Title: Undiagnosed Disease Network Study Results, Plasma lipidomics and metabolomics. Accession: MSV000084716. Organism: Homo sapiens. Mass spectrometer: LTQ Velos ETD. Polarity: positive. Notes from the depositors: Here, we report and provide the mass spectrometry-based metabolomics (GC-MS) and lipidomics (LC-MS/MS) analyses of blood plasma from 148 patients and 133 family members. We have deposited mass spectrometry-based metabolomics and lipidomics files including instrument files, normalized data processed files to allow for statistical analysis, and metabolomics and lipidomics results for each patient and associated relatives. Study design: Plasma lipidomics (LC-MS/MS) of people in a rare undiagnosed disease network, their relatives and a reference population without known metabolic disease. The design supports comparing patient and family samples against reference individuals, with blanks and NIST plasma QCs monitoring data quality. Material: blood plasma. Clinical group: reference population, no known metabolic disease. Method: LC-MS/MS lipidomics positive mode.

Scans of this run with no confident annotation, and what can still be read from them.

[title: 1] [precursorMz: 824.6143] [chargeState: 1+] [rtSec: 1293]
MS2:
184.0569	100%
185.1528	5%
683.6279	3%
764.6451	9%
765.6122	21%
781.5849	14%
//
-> Tentative composition C47H87NO8P+. A better scan would help confirm this.

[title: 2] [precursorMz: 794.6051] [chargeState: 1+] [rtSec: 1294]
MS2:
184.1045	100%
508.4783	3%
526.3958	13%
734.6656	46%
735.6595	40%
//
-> Tentative composition C46H85NO7P+. A better scan would help confirm this. Some main peaks are unassigned, so the spectrum may be mixed.

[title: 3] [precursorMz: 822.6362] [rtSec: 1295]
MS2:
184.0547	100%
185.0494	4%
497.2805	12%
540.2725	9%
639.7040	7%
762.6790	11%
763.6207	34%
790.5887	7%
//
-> Tentative composition C48H89NO7P+. A better scan would help confirm this. Some main peaks are unassigned, so the spectrum may be mixed.

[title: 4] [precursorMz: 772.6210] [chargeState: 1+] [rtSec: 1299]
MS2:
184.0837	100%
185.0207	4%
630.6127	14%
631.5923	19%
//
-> Tentative composition C44H87NO7P+. Some main peaks are unassigned, so the spectrum may be mixed.

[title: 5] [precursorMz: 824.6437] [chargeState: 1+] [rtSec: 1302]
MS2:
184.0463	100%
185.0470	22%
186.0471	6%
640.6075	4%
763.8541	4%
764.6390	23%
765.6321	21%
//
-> Tentative composition C48H89NO7P+. What was isolated is the M+2 isotope of that ion.

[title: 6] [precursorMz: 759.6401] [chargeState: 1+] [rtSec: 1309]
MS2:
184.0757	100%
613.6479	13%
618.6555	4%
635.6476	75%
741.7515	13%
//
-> Tentative composition C43H88N2O6P+. A better scan would help confirm this.
Fragment ions: 184.0757 C12H10NO+; 635.6476 C41H83N2O2+

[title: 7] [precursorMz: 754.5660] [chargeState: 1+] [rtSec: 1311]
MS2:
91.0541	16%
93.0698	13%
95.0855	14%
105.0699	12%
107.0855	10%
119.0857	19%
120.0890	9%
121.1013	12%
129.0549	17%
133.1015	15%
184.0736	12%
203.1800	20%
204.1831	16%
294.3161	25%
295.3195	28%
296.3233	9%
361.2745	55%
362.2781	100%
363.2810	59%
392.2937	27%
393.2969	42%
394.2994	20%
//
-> Fragments with one fitting formula: 133.1015 C10H13+, 129.0549 C6H9O3+, 121.1013 C9H13+, 119.0857 C9H11+, 107.0855 C8H11+, 105.0699 C8H9+, 95.0855 C7H11+, 93.0698 C7H9+, 91.0541 C7H7+. No formula scored well. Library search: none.

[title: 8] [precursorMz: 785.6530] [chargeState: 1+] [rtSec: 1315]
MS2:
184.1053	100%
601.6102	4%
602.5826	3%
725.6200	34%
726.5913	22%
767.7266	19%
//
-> The ion is C45H90N2O6P+. A better scan would help confirm this. Some main peaks are unassigned, so the spectrum may be mixed.
